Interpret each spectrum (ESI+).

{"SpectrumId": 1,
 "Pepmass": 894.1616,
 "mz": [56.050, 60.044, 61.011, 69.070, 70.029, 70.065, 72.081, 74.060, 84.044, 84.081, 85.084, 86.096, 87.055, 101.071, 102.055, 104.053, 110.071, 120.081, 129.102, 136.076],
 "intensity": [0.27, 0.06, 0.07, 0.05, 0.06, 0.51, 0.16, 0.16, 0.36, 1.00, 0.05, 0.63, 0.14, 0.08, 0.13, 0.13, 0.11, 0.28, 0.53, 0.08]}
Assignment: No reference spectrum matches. No formula scored well. Fragments with one fitting formula: 136.076 C8H10NO+, 129.102 C6H13N2O+, 120.081 C8H10N+, 110.071 C5H8N3+, 102.055 C4H8NO2+, 101.071 C4H9N2O+, 87.055 C3H7N2O+, 86.096 C5H12N+, 84.081 C5H10N+, 84.044 C4H6NO+, 74.060 C3H8NO+, 72.081 C4H10N+, 70.065 C4H8N+, 70.029 C3H4NO+, 69.070 C5H9+, 60.044 C2H6NO+, 56.050 C3H6N+. Often a marker: 120.081 (phenylalanine immonium), 86.096 (leucine or isoleucine immonium), 84.081 (lysine or pipecolate immonium); isomers are possible. Eluted at 287 s.

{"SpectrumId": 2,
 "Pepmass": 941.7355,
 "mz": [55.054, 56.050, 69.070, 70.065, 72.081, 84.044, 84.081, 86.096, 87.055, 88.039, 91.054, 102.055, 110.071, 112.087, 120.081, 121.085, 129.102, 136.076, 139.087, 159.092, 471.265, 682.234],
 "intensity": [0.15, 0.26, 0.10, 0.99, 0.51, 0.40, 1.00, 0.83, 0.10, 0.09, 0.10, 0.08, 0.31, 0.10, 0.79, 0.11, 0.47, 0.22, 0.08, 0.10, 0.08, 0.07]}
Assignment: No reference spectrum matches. No formula scored well. Fragments with one fitting formula: 159.092 C10H11N2+, 139.087 C7H11N2O+, 136.076 C8H10NO+, 129.102 C6H13N2O+, 120.081 C8H10N+, 112.087 C5H10N3+, 110.071 C5H8N3+, 102.055 C4H8NO2+, 91.054 C7H7+, 88.039 C3H6NO2+, 87.055 C3H7N2O+, 86.096 C5H12N+, 84.081 C5H10N+, 84.044 C4H6NO+, 72.081 C4H10N+, 70.065 C4H8N+, 69.070 C5H9+, 56.050 C3H6N+, 55.054 C4H7+. Often a marker: 136.076 (tyrosine immonium), 120.081 (phenylalanine immonium), 110.071 (histidine immonium); isomers are possible. Eluted at 287 s.

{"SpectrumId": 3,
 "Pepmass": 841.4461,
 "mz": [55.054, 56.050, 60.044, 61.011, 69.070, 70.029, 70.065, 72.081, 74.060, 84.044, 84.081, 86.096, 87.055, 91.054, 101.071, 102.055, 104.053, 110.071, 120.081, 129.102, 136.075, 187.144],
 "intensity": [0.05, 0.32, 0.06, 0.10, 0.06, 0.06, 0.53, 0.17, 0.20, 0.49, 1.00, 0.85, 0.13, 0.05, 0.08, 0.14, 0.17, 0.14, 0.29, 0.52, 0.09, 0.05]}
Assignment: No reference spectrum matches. No formula scored well. Fragments with one fitting formula: 136.075 C8H10NO+, 129.102 C6H13N2O+, 120.081 C8H10N+, 110.071 C5H8N3+, 102.055 C4H8NO2+, 101.071 C4H9N2O+, 91.054 C7H7+, 87.055 C3H7N2O+, 86.096 C5H12N+, 84.081 C5H10N+, 84.044 C4H6NO+, 74.060 C3H8NO+, 72.081 C4H10N+, 70.065 C4H8N+, 70.029 C3H4NO+, 69.070 C5H9+, 60.044 C2H6NO+, 56.050 C3H6N+, 55.054 C4H7+. Often a marker: 120.081 (phenylalanine immonium), 86.096 (leucine or isoleucine immonium), 84.081 (lysine or pipecolate immonium); isomers are possible. Eluted at 287 s.

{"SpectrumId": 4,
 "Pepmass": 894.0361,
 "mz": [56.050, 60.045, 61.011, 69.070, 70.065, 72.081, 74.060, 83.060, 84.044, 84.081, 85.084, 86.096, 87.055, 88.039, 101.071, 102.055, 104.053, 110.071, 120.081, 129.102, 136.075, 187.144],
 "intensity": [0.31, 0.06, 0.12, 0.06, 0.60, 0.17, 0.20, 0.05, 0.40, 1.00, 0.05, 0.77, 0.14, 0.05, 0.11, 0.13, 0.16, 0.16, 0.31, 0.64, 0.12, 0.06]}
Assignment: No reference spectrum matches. No formula scored well. Fragments with one fitting formula: 136.075 C8H10NO+, 129.102 C6H13N2O+, 120.081 C8H10N+, 110.071 C5H8N3+, 102.055 C4H8NO2+, 101.071 C4H9N2O+, 87.055 C3H7N2O+, 86.096 C5H12N+, 84.081 C5H10N+, 84.044 C4H6NO+, 74.060 C3H8NO+, 72.081 C4H10N+, 70.065 C4H8N+, 69.070 C5H9+, 60.045 C2H6NO+, 56.050 C3H6N+. Often a marker: 120.081 (phenylalanine immonium), 110.071 (histidine immonium), 86.096 (leucine or isoleucine immonium); isomers are possible. Eluted at 288 s.

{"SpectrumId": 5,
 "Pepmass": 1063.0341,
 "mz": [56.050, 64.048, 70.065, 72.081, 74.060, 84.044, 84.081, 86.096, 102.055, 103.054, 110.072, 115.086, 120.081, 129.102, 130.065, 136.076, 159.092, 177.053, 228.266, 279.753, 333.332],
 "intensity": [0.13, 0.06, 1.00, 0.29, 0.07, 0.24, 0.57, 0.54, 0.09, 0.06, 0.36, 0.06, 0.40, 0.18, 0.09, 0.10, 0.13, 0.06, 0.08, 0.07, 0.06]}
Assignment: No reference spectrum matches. No formula scored well. Fragments with one fitting formula: 159.092 C10H11N2+, 130.065 C9H8N+, 129.102 C6H13N2O+, 120.081 C8H10N+, 115.086 C5H11N2O+, 110.072 C5H8N3+, 103.054 C8H7+, 102.055 C4H8NO2+, 86.096 C5H12N+, 84.081 C5H10N+, 84.044 C4H6NO+, 74.060 C3H8NO+, 72.081 C4H10N+, 70.065 C4H8N+, 56.050 C3H6N+. Often a marker: 120.081 (phenylalanine immonium), 110.072 (histidine immonium), 86.096 (leucine or isoleucine immonium); isomers are possible. Eluted at 288 s.

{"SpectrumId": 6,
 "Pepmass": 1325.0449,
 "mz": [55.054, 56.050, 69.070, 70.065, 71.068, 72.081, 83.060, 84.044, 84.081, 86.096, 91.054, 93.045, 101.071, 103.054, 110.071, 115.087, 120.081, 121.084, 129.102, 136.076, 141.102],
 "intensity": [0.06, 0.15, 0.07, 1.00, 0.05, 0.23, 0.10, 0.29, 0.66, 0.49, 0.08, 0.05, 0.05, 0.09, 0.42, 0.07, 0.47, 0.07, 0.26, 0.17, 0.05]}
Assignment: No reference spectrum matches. No formula scored well. Fragments with one fitting formula: 141.102 C7H13N2O+, 136.076 C8H10NO+, 129.102 C6H13N2O+, 120.081 C8H10N+, 115.087 C5H11N2O+, 110.071 C5H8N3+, 103.054 C8H7+, 101.071 C4H9N2O+, 91.054 C7H7+, 86.096 C5H12N+, 84.081 C5H10N+, 84.044 C4H6NO+, 83.060 C4H7N2+, 72.081 C4H10N+, 70.065 C4H8N+, 69.070 C5H9+, 56.050 C3H6N+, 55.054 C4H7+. Often a marker: 136.076 (tyrosine immonium), 120.081 (phenylalanine immonium), 110.071 (histidine immonium); isomers are possible. Eluted at 289 s.

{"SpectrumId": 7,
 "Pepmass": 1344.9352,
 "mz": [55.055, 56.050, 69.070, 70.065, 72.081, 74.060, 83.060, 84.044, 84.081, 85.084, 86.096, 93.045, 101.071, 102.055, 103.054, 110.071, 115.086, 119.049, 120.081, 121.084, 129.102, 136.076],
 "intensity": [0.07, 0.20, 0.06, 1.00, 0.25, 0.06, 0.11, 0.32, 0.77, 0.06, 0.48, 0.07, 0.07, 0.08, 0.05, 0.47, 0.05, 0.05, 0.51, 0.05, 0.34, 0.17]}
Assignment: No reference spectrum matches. No formula scored well. Fragments with one fitting formula: 136.076 C8H10NO+, 129.102 C6H13N2O+, 120.081 C8H10N+, 110.071 C5H8N3+, 103.054 C8H7+, 102.055 C4H8NO2+, 101.071 C4H9N2O+, 93.045 C5H5N2+, 86.096 C5H12N+, 84.081 C5H10N+, 84.044 C4H6NO+, 83.060 C4H7N2+, 74.060 C3H8NO+, 72.081 C4H10N+, 70.065 C4H8N+, 69.070 C5H9+, 56.050 C3H6N+, 55.055 C4H7+. Often a marker: 136.076 (tyrosine immonium), 120.081 (phenylalanine immonium), 110.071 (histidine immonium); isomers are possible. Eluted at 290 s.

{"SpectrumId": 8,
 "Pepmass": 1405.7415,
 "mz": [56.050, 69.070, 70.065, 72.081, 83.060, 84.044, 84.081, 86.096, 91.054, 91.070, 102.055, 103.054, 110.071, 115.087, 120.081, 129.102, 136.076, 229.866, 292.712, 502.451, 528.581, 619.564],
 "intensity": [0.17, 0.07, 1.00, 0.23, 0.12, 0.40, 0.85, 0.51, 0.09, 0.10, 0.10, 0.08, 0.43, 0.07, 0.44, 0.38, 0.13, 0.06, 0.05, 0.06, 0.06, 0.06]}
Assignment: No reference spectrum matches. No formula scored well. Fragments with one fitting formula: 136.076 C8H10NO+, 129.102 C6H13N2O+, 120.081 C8H10N+, 115.087 C5H11N2O+, 110.071 C5H8N3+, 103.054 C8H7+, 102.055 C4H8NO2+, 91.054 C7H7+, 86.096 C5H12N+, 84.081 C5H10N+, 84.044 C4H6NO+, 83.060 C4H7N2+, 72.081 C4H10N+, 70.065 C4H8N+, 69.070 C5H9+, 56.050 C3H6N+. Often a marker: 120.081 (phenylalanine immonium), 110.071 (histidine immonium), 86.096 (leucine or isoleucine immonium); isomers are possible. Eluted at 290 s.

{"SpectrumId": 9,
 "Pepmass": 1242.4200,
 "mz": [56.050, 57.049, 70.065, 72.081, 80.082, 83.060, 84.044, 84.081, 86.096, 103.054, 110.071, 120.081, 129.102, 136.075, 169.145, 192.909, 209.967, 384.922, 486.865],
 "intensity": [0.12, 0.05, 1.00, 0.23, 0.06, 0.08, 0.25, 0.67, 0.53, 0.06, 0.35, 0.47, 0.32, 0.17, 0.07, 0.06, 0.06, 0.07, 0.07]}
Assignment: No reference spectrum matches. No formula scored well. Fragments with one fitting formula: 169.145 C8H17N4+, 136.075 C8H10NO+, 129.102 C6H13N2O+, 120.081 C8H10N+, 110.071 C5H8N3+, 103.054 C8H7+, 86.096 C5H12N+, 84.081 C5H10N+, 84.044 C4H6NO+, 83.060 C4H7N2+, 72.081 C4H10N+, 70.065 C4H8N+, 56.050 C3H6N+. Often a marker: 136.075 (tyrosine immonium), 120.081 (phenylalanine immonium), 110.071 (histidine immonium); isomers are possible. Eluted at 290 s.

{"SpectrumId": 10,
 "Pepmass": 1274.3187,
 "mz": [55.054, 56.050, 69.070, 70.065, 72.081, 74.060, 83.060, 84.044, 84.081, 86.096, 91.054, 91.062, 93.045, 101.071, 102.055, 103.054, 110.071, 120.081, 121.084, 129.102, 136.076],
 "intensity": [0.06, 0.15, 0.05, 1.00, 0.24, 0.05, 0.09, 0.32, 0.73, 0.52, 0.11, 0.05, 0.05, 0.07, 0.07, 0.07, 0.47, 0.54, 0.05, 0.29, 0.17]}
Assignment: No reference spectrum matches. No formula scored well. Fragments with one fitting formula: 136.076 C8H10NO+, 129.102 C6H13N2O+, 120.081 C8H10N+, 110.071 C5H8N3+, 103.054 C8H7+, 102.055 C4H8NO2+, 101.071 C4H9N2O+, 93.045 C5H5N2+, 91.054 C7H7+, 86.096 C5H12N+, 84.081 C5H10N+, 84.044 C4H6NO+, 83.060 C4H7N2+, 72.081 C4H10N+, 70.065 C4H8N+, 56.050 C3H6N+, 55.054 C4H7+. Often a marker: 136.076 (tyrosine immonium), 120.081 (phenylalanine immonium), 110.071 (histidine immonium); isomers are possible. Eluted at 291 s.

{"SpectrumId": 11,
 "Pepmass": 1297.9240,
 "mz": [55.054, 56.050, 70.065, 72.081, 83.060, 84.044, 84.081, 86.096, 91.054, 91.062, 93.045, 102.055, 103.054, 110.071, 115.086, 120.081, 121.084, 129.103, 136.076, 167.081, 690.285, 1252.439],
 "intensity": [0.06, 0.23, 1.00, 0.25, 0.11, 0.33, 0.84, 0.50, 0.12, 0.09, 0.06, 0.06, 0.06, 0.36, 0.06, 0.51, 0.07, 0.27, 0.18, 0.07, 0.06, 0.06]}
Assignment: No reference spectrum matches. No formula scored well. Fragments with one fitting formula: 167.081 C8H11N2O2+, 136.076 C8H10NO+, 129.103 C6H13N2O+, 120.081 C8H10N+, 115.086 C5H11N2O+, 110.071 C5H8N3+, 103.054 C8H7+, 102.055 C4H8NO2+, 93.045 C5H5N2+, 91.054 C7H7+, 86.096 C5H12N+, 84.081 C5H10N+, 84.044 C4H6NO+, 83.060 C4H7N2+, 72.081 C4H10N+, 70.065 C4H8N+, 56.050 C3H6N+, 55.054 C4H7+. Often a marker: 136.076 (tyrosine immonium), 120.081 (phenylalanine immonium), 110.071 (histidine immonium); isomers are possible. Eluted at 291 s.

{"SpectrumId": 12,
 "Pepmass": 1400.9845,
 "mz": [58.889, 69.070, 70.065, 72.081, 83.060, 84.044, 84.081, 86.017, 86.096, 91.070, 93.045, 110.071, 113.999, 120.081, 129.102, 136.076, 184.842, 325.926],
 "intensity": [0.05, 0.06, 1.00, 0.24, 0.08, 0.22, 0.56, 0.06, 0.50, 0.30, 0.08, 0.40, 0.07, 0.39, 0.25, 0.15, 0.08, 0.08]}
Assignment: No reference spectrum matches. No formula scored well. Fragments with one fitting formula: 136.076 C8H10NO+, 129.102 C6H13N2O+, 120.081 C8H10N+, 110.071 C5H8N3+, 93.045 C5H5N2+, 86.096 C5H12N+, 84.081 C5H10N+, 84.044 C4H6NO+, 83.060 C4H7N2+, 72.081 C4H10N+, 70.065 C4H8N+, 69.070 C5H9+. Often a marker: 136.076 (tyrosine immonium), 120.081 (phenylalanine immonium), 110.071 (histidine immonium); isomers are possible. Eluted at 292 s.

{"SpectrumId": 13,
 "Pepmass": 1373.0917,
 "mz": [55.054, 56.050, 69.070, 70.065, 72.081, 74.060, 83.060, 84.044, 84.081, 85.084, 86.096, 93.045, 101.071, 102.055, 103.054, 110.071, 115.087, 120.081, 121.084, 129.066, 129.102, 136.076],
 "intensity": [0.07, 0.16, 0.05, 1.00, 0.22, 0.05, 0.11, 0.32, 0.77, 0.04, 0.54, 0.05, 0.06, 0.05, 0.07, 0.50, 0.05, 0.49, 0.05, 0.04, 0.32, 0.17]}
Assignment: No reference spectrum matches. No formula scored well. Fragments with one fitting formula: 136.076 C8H10NO+, 129.102 C6H13N2O+, 120.081 C8H10N+, 115.087 C5H11N2O+, 110.071 C5H8N3+, 103.054 C8H7+, 101.071 C4H9N2O+, 93.045 C5H5N2+, 86.096 C5H12N+, 84.081 C5H10N+, 84.044 C4H6NO+, 83.060 C4H7N2+, 72.081 C4H10N+, 70.065 C4H8N+, 56.050 C3H6N+, 55.054 C4H7+. Often a marker: 136.076 (tyrosine immonium), 120.081 (phenylalanine immonium), 110.071 (histidine immonium); isomers are possible. Eluted at 292 s.

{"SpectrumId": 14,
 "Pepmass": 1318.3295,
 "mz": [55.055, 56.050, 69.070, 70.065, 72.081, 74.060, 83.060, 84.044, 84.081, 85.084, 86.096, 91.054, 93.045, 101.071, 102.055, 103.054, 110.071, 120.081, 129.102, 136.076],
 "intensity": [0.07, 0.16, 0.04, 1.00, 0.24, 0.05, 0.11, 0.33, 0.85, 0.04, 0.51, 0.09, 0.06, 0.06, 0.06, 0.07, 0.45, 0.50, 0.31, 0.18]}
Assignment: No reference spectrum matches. No formula scored well. Fragments with one fitting formula: 136.076 C8H10NO+, 129.102 C6H13N2O+, 120.081 C8H10N+, 110.071 C5H8N3+, 103.054 C8H7+, 102.055 C4H8NO2+, 101.071 C4H9N2O+, 93.045 C5H5N2+, 91.054 C7H7+, 86.096 C5H12N+, 84.081 C5H10N+, 84.044 C4H6NO+, 83.060 C4H7N2+, 72.081 C4H10N+, 70.065 C4H8N+, 56.050 C3H6N+, 55.055 C4H7+. Often a marker: 136.076 (tyrosine immonium), 120.081 (phenylalanine immonium), 110.071 (histidine immonium); isomers are possible. Eluted at 292 s.

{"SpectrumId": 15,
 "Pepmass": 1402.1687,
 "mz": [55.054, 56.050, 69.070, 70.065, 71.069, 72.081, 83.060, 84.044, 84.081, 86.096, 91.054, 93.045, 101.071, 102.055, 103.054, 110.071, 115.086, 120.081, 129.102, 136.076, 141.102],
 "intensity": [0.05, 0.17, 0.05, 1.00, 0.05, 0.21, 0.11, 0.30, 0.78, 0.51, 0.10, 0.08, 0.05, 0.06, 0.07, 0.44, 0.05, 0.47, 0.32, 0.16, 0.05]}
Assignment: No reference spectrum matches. No formula scored well. Fragments with one fitting formula: 136.076 C8H10NO+, 129.102 C6H13N2O+, 120.081 C8H10N+, 110.071 C5H8N3+, 103.054 C8H7+, 102.055 C4H8NO2+, 101.071 C4H9N2O+, 93.045 C5H5N2+, 91.054 C7H7+, 86.096 C5H12N+, 84.081 C5H10N+, 84.044 C4H6NO+, 83.060 C4H7N2+, 72.081 C4H10N+, 70.065 C4H8N+, 56.050 C3H6N+, 55.054 C4H7+. Often a marker: 136.076 (tyrosine immonium), 120.081 (phenylalanine immonium), 110.071 (histidine immonium); isomers are possible. Eluted at 292 s.

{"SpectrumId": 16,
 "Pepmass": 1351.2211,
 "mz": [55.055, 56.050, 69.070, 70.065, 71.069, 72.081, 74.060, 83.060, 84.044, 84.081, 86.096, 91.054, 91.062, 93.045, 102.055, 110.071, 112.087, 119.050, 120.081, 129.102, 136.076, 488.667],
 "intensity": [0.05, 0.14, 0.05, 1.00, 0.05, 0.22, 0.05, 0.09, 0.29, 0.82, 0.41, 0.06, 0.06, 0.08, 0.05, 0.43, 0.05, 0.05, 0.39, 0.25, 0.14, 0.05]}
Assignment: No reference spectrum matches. No formula scored well. Fragments with one fitting formula: 136.076 C8H10NO+, 129.102 C6H13N2O+, 120.081 C8H10N+, 110.071 C5H8N3+, 102.055 C4H8NO2+, 93.045 C5H5N2+, 91.054 C7H7+, 86.096 C5H12N+, 84.081 C5H10N+, 84.044 C4H6NO+, 83.060 C4H7N2+, 74.060 C3H8NO+, 72.081 C4H10N+, 70.065 C4H8N+, 56.050 C3H6N+, 55.055 C4H7+. Often a marker: 120.081 (phenylalanine immonium), 110.071 (histidine immonium), 86.096 (leucine or isoleucine immonium); isomers are possible. Eluted at 292 s.

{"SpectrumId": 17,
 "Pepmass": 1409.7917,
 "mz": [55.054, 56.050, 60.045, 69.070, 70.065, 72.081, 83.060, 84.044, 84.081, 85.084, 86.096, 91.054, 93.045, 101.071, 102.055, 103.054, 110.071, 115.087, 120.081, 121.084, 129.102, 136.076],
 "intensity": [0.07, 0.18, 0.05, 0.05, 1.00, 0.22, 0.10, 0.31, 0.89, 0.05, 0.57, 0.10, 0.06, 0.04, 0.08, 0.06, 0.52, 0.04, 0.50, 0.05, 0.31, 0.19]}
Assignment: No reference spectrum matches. No formula scored well. Fragments with one fitting formula: 136.076 C8H10NO+, 129.102 C6H13N2O+, 120.081 C8H10N+, 110.071 C5H8N3+, 103.054 C8H7+, 102.055 C4H8NO2+, 93.045 C5H5N2+, 91.054 C7H7+, 86.096 C5H12N+, 84.081 C5H10N+, 84.044 C4H6NO+, 83.060 C4H7N2+, 72.081 C4H10N+, 70.065 C4H8N+, 56.050 C3H6N+, 55.054 C4H7+. Often a marker: 136.076 (tyrosine immonium), 120.081 (phenylalanine immonium), 110.071 (histidine immonium); isomers are possible. Eluted at 293 s.

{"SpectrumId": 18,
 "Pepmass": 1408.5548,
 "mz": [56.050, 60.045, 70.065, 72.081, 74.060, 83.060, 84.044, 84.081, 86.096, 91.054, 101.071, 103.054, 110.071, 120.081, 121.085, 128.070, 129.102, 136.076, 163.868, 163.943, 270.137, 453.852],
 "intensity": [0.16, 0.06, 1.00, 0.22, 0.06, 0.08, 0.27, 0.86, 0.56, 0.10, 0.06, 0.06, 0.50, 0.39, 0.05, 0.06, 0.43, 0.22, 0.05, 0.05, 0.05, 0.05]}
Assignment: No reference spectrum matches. No formula scored well. Fragments with one fitting formula: 136.076 C8H10NO+, 129.102 C6H13N2O+, 120.081 C8H10N+, 110.071 C5H8N3+, 103.054 C8H7+, 101.071 C4H9N2O+, 91.054 C7H7+, 86.096 C5H12N+, 84.081 C5H10N+, 84.044 C4H6NO+, 83.060 C4H7N2+, 74.060 C3H8NO+, 72.081 C4H10N+, 70.065 C4H8N+, 60.045 C2H6NO+, 56.050 C3H6N+. Often a marker: 136.076 (tyrosine immonium), 120.081 (phenylalanine immonium), 110.071 (histidine immonium); isomers are possible. Eluted at 294 s.

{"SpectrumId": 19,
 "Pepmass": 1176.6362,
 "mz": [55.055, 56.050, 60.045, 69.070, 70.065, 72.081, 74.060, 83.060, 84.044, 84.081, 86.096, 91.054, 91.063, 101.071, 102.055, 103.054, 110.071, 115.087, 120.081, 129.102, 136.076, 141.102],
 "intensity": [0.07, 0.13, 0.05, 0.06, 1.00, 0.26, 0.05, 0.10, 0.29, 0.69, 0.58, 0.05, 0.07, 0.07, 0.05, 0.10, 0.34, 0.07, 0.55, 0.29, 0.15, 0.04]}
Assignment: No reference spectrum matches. No formula scored well. Fragments with one fitting formula: 136.076 C8H10NO+, 129.102 C6H13N2O+, 120.081 C8H10N+, 115.087 C5H11N2O+, 110.071 C5H8N3+, 103.054 C8H7+, 101.071 C4H9N2O+, 91.054 C7H7+, 86.096 C5H12N+, 84.081 C5H10N+, 84.044 C4H6NO+, 83.060 C4H7N2+, 72.081 C4H10N+, 70.065 C4H8N+, 69.070 C5H9+, 60.045 C2H6NO+, 56.050 C3H6N+, 55.055 C4H7+. Often a marker: 120.081 (phenylalanine immonium), 110.071 (histidine immonium), 86.096 (leucine or isoleucine immonium); isomers are possible. Eluted at 294 s.

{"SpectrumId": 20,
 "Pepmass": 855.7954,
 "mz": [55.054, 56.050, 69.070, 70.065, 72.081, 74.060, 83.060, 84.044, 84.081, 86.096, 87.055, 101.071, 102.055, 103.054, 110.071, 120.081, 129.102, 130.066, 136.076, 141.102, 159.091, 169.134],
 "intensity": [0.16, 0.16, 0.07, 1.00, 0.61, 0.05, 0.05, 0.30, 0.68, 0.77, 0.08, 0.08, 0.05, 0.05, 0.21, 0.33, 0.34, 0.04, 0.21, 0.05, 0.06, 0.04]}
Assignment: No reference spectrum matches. No formula scored well. Fragments with one fitting formula: 159.091 C10H11N2+, 141.102 C7H13N2O+, 136.076 C8H10NO+, 129.102 C6H13N2O+, 120.081 C8H10N+, 110.071 C5H8N3+, 103.054 C8H7+, 101.071 C4H9N2O+, 87.055 C3H7N2O+, 86.096 C5H12N+, 84.081 C5H10N+, 84.044 C4H6NO+, 83.060 C4H7N2+, 74.060 C3H8NO+, 72.081 C4H10N+, 70.065 C4H8N+, 69.070 C5H9+, 56.050 C3H6N+, 55.054 C4H7+. Often a marker: 136.076 (tyrosine immonium), 120.081 (phenylalanine immonium), 110.071 (histidine immonium); isomers are possible. Eluted at 294 s.

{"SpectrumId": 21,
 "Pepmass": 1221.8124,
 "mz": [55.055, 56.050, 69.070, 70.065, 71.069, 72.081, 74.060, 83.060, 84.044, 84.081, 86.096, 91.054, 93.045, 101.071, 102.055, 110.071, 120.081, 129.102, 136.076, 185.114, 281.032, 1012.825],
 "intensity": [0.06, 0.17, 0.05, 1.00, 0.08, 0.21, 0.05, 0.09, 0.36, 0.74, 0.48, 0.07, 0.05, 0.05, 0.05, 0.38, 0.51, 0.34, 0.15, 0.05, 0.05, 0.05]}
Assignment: C60H109N12O14+; most likely C30H54N6O7 as [2M+H]+. No structure assigned. Another ion of the same compound would help confirm this. Confidence 0.72. Eluted at 294 s.
Peaks:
  m/z 55.055 C4H7+
  m/z 56.050 C3H6N+
  m/z 69.070 C5H9+
  m/z 70.065 C4H8N+
  m/z 72.081 C4H10N+
  m/z 74.060 C3H8NO+
  m/z 83.060 C4H7N2+
  m/z 84.044 C4H6NO+
  m/z 84.081 C5H10N+
  m/z 86.096 C5H12N+
  m/z 91.054 C7H7+
  m/z 93.045 C5H5N2+
  m/z 101.071 C4H9N2O+
  m/z 102.055 C4H8NO2+
  m/z 110.071 C5H8N3+
  m/z 120.081 C8H10N+
  m/z 129.102 C6H13N2O+
  m/z 136.076 C8H10NO+
  m/z 185.114 C6H13N6O+

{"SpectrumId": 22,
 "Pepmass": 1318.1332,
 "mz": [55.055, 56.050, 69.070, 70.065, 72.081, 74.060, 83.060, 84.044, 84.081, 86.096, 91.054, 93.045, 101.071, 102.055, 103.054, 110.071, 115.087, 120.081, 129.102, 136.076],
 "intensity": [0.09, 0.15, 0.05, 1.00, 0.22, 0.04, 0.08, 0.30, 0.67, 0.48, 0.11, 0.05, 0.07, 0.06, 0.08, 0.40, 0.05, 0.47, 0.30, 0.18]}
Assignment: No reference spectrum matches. No formula scored well. Fragments with one fitting formula: 136.076 C8H10NO+, 129.102 C6H13N2O+, 120.081 C8H10N+, 110.071 C5H8N3+, 103.054 C8H7+, 102.055 C4H8NO2+, 101.071 C4H9N2O+, 93.045 C5H5N2+, 91.054 C7H7+, 86.096 C5H12N+, 84.081 C5H10N+, 84.044 C4H6NO+, 83.060 C4H7N2+, 72.081 C4H10N+, 70.065 C4H8N+, 56.050 C3H6N+, 55.055 C4H7+. Often a marker: 136.076 (tyrosine immonium), 120.081 (phenylalanine immonium), 110.071 (histidine immonium); isomers are possible. Eluted at 294 s.

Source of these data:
Source: Mus musculus
MS platform: Q Exactive
Preparation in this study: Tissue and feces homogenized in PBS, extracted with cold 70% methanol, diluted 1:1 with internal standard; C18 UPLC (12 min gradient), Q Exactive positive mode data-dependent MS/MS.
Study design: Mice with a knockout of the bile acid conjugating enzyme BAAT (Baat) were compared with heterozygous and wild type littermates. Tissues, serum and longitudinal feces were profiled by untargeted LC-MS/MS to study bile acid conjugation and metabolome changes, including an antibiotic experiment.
Extract: 70% methanol
Material: ileum
Dataset: BAAT knockout mouse metabolome
Tags: Mouse, bile acid, BAAT
